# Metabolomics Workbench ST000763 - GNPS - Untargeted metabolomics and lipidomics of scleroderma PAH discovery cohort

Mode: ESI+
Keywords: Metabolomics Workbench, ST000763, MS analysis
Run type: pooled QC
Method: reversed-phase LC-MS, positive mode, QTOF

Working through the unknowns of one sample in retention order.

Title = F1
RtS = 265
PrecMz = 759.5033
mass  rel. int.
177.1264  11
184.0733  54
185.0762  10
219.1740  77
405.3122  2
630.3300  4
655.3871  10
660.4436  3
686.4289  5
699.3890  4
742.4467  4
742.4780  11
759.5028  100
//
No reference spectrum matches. No formula scored well. Neutral losses: NH3 to 742.4780.

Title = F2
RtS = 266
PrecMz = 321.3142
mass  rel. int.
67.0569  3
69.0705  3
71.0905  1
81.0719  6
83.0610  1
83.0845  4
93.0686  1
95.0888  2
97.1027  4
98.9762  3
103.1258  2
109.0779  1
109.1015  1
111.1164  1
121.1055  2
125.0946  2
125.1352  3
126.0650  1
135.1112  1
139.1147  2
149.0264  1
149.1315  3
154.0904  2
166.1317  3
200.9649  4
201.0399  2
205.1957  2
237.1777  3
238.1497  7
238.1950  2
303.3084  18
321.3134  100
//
Assigned ions: 83.0845 C6H11+, 69.0705 C5H9+. Tentative composition C22H41O+.

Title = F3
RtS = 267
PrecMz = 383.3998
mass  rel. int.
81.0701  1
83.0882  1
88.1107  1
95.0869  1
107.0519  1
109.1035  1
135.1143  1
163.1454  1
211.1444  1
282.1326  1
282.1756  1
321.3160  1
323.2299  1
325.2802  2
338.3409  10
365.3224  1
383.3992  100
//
Tentative composition C24H51N2O+. Estimated probability 0.76.
Ranked candidates for C24H50N2O [M+H]+: N-[3-(dimethylamino)propyl]nonadecanamide, CCCCCCCCCCCCCCCCCCC(=O)NCCCN(C)C, p=13% | N-[2-(dimethylamino)ethyl]icosanamide, CCCCCCCCCCCCCCCCCCCC(=O)NCCN(C)C, p=7% | CC(C)CCCC(C)CCCC(C)CCCC(C)CC(=O)NCCN(C)C, p=4% | none of these, p=76%

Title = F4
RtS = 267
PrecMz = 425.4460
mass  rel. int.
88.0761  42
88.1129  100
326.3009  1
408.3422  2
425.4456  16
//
Tentative composition C27H57N2O+. A better scan would help confirm this. Estimated probability 0.80.

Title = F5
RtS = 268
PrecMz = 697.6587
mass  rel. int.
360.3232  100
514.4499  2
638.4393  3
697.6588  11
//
Tentative composition C44H86N2NaO2+. Estimated probability 0.69.

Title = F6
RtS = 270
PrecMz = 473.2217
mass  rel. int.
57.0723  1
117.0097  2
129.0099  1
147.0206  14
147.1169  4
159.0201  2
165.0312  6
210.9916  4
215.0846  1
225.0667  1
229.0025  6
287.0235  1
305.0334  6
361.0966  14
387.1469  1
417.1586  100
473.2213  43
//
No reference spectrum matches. Candidate ion formulas, none certain: C23H39O6P2+ 0.22. Neutral losses: C4H8 to 417.1586.

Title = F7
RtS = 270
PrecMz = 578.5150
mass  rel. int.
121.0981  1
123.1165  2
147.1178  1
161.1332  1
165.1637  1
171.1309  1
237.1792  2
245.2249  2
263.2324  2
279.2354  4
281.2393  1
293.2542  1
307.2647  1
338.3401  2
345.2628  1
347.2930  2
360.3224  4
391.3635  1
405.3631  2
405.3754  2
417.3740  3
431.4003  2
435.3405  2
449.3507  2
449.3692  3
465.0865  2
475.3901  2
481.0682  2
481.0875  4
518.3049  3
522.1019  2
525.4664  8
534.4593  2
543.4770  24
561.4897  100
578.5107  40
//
C36H68NO4+; most likely C36H64O4 as [M+NH4]+. No structure assigned. Class: Fatty Acyls. Estimated probability 0.85.
Ranked candidates for C36H64O4 [M+NH4]+: CCCCCCC1C=CC(CCCCCCCC(=O)O)C(C=CCCCCCCCC(=O)O)C1CCCCCC, p=30% | CCCCCC=CCC1C(CCCCCC)C=CC(CCCCCCCC(=O)O)C1CCCCCCCC(=O)O, p=13% | CCCCCC1C=CC(CCCCCCCCC(=O)O)C(C=CCCCCCCCCC(=O)O)C1CCCCC, p=9% | none of these, p=48%

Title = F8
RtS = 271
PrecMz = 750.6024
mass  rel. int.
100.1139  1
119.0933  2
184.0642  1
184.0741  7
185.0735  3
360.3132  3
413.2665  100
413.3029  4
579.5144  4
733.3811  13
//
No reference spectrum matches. Candidate ion formulas, none certain: C41H85NO8P+ 0.56. Top candidate: [M+H]+ of C41H84NO8P. If C41H85NO8P+: fragment formulas: 413.3029 C20H46O6P+, 413.2665 C19H42O7P+, 184.0741 C5H15NO4P+.
